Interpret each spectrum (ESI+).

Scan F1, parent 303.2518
287.203 11 / 261.184 15 / 235.206 38 C16H27O+ / 217.196 14 C16H25+ / 212.237 58 / 180.102 14 / 161.133 23 C12H17+ / 135.117 15 C10H15+ / 133.101 9 C10H13+ / 123.117 11 C9H15+ / 121.101 27 C9H13+ / 119.086 10 C9H11+ / 111.117 11 C8H15+ / 109.101 22 C8H13+ / 107.086 13 C8H11+ / 105.070 7 C8H9+ / 99.081 7 C6H11O+ / 97.102 33 C7H13+ / 97.065 9 C6H9O+ / 95.086 35 C7H11+ / 91.054 100 C7H7+ / 90.977 9 / 83.086 32 C6H11+ / 81.070 31 C6H9+ / 69.070 39 C5H9+ / 58.066 35 / 56.965 7 / 55.055 10 C4H7+
Which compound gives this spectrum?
Likely formula C17H34O4 ([M+H]+, ion C17H35O4+). This scan alone may not settle the call. Estimated probability 0.77. Elutes at 281 s.
Chance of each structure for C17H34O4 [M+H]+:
methyl 10,16-dihydroxyhexadecanoate, COC(=O)CCCCCCCCC(O)CCCCCCO: 0.20
methyl 9,16-dihydroxyhexadecanoate, COC(=O)CCCCCCCC(O)CCCCCCCO: 0.10
methyl 7,16-dihydroxyhexadecanoate, COC(=O)CCCCCC(O)CCCCCCCCCO: 0.03
something else: 0.67

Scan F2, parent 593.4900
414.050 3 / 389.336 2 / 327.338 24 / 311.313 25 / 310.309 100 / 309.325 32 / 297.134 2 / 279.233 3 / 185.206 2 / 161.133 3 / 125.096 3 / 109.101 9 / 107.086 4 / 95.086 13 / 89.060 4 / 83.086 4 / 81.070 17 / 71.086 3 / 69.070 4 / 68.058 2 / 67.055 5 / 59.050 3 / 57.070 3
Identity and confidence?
Low-mass fragments fit 109.101 C8H13+, 95.086 C7H11+, 81.070 C6H9+, 67.055 C5H7+. Elutes at 352 s.

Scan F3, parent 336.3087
320.287 3 / 319.284 12 C18H39O4+ / 152.100 5 / 151.097 70 C6H15O4+ / 133.086 22 / 109.101 2 / 107.070 6 C4H11O3+ / 99.117 3 / 97.101 3 / 95.086 4 C7H11+ / 90.063 5 / 89.060 100 / 85.101 17 C6H13+ / 83.086 3 / 81.070 4 / 71.086 25 C5H11+ / 69.070 3 / 57.070 28 C4H9+
What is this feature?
Likely Triethylene Glycol Monododecyl Ether, CCCCCCCCCCCCOCCOCCOCCO or a close isomer (C18H38O4, [M+NH4]+). Likely class: Organooxygen compounds. Estimated probability 0.79. Elutes at 330 s.
Chance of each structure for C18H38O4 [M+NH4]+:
Triethylene Glycol Monododecyl Ether, CCCCCCCCCCCCOCCOCCOCCO: 0.79
2-[2-[2-(10-methylundecoxy)ethoxy]ethoxy]ethanol, CC(C)CCCCCCCCCOCCOCCOCCO: 0.03
something else: 0.18

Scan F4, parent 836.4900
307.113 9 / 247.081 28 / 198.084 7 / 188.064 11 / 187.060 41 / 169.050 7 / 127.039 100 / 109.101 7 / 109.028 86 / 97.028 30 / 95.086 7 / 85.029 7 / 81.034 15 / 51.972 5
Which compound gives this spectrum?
Ion formula probably C45H71O14+. The selected precursor is its M+1 isotope peak. Estimated probability 0.68. Elutes at 286 s.

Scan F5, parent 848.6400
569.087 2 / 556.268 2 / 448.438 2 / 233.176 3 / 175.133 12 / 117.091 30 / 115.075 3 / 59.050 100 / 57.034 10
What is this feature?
Low-mass fragments fit 59.050 C3H7O+, 57.034 C3H5O+. Elutes at 316 s.

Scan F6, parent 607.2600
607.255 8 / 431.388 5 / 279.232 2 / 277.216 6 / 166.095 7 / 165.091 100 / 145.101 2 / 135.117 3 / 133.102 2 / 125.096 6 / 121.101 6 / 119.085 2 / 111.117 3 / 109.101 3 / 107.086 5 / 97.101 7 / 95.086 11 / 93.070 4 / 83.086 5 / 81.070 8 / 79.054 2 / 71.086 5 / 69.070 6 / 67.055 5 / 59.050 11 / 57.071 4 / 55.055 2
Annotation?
Low-mass fragments fit 121.101 C9H13+, 107.086 C8H11+, 97.101 C7H13+, 95.086 C7H11+, 81.070 C6H9+, 69.070 C5H9+, 59.050 C3H7O+. Formula candidates: C27H43O15+ 0.46. Elutes at 333 s.

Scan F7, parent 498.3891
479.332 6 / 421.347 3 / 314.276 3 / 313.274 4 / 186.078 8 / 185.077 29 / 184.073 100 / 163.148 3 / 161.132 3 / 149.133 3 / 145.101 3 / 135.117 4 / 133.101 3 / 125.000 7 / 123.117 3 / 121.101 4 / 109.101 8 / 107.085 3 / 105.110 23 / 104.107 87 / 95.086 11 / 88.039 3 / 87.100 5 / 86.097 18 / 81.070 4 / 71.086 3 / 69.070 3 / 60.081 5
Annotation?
Low-mass fragments fit 109.101 C8H13+, 104.107 C5H14NO+, 95.086 C7H11+, 86.097 C5H12N+, 60.081 C3H10N+. Often a marker: 104.107 (choline); isomers are possible. Elutes at 309 s.

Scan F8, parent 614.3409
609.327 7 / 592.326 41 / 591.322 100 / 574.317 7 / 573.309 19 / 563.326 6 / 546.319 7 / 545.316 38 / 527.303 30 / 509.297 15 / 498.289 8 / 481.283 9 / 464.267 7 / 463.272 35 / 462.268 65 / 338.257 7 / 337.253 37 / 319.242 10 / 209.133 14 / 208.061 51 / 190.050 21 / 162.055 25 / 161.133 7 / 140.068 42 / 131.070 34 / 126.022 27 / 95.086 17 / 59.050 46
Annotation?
Low-mass fragments fit 161.133 C12H17+, 95.086 C7H11+, 59.050 C3H7O+. Elutes at 276 s.

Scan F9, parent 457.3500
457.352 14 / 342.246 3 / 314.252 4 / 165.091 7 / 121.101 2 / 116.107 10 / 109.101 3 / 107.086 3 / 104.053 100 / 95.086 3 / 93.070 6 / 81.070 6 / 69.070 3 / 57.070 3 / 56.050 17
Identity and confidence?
Ion formula C24H50NaO6+; adduct and structure open. This ion alone may not settle the call. Some main peaks are unassigned, so the spectrum may be mixed. Elutes at 341 s.

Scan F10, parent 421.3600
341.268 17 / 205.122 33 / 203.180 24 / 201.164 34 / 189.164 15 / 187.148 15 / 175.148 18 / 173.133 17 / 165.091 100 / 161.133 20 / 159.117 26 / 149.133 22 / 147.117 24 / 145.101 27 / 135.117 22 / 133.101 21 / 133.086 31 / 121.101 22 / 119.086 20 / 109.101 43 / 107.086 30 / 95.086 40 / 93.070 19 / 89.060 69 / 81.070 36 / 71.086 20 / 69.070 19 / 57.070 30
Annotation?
Low-mass fragments fit 173.133 C13H17+, 161.133 C12H17+, 159.117 C12H15+, 149.133 C11H17+, 147.117 C11H15+, 145.101 C11H13+, 135.117 C10H15+, 133.101 C10H13+, 121.101 C9H13+, 119.086 C9H11+, 109.101 C8H13+, 107.086 C8H11+, 95.086 C7H11+, 93.070 C7H9+, 89.060 C4H9O2+, 81.070 C6H9+, 71.086 C5H11+, 69.070 C5H9+, 57.070 C4H9+. Often a marker: 89.060 (polyethylene glycol unit); isomers are possible. Elutes at 332 s.

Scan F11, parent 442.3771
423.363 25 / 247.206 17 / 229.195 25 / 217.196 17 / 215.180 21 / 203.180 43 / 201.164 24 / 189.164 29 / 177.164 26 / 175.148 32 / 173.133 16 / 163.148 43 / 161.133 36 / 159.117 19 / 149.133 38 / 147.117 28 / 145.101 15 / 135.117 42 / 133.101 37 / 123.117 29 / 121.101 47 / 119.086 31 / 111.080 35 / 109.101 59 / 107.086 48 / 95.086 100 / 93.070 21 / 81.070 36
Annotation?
Ion formula C30H49O2+; adduct and structure open. Likely class: Prenol lipids. The selected precursor is its M+1 isotope peak. Estimated probability 0.93. Elutes at 331 s.

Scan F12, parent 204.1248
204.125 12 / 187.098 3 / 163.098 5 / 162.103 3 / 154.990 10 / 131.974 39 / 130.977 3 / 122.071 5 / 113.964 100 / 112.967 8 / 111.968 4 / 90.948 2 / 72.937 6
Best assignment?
Ion formula probably C10H14N5+. This spectrum alone may not be enough to confirm it. Some main peaks are unassigned, so the spectrum may be mixed. Elutes at 463 s.

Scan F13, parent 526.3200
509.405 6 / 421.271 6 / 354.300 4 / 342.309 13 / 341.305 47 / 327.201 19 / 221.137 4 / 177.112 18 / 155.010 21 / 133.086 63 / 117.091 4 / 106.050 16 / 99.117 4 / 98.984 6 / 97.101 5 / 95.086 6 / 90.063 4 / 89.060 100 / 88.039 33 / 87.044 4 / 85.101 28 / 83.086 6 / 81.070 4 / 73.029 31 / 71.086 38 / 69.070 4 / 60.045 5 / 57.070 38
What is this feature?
Low-mass fragments fit 106.050 C3H8NO3+, 97.101 C7H13+, 95.086 C7H11+, 89.060 C4H9O2+, 88.039 C3H6NO2+, 85.101 C6H13+, 83.086 C6H11+, 73.029 C3H5O2+, 71.086 C5H11+, 57.070 C4H9+. Often a marker: 89.060 (polyethylene glycol unit); isomers are possible. Elutes at 330 s.

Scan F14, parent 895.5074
540.254 3 / 474.905 3 / 439.359 5 C30H47O2+ / 437.189 4 / 289.091 18 C12H17O8+ / 229.071 26 C10H13O6+ / 203.255 3 / 189.164 5 C14H21+ / 187.060 14 C8H11O5+ / 170.054 4 / 169.050 56 C8H9O4+ / 149.132 3 / 135.117 5 C10H15+ / 128.042 3 / 127.039 88 C6H7O3+ / 110.032 3 / 109.101 4 C8H13+ / 109.028 100 C6H5O2+ / 103.039 21 C4H7O3+ / 98.975 2 / 97.029 5 C5H5O2+ / 95.086 4 C7H11+ / 90.883 3 / 81.034 19 C5H5O+ / 74.050 3 / 69.034 11 C4H5O+ / 64.977 2
Best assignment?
Likely formula C47H74O16 ([M+H]+, ion C47H75O16+). Estimated probability 0.87. Elutes at 300 s.

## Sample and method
Species: Mus musculus
Instrument: Q Exactive
Preparation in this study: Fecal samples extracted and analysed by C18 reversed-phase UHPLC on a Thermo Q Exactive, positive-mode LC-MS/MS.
Material: feces
Treatment: sleep disruption
Medium: regular chow diet
Time: day 4 of sleep disruption
Strain: C57BL/6N
Method: C18 RP UHPLC, Q Exactive, positive mode
Latitude and longitude as deposited: 42.06 N, 87.67 W
Dataset: ONR MouseStudy
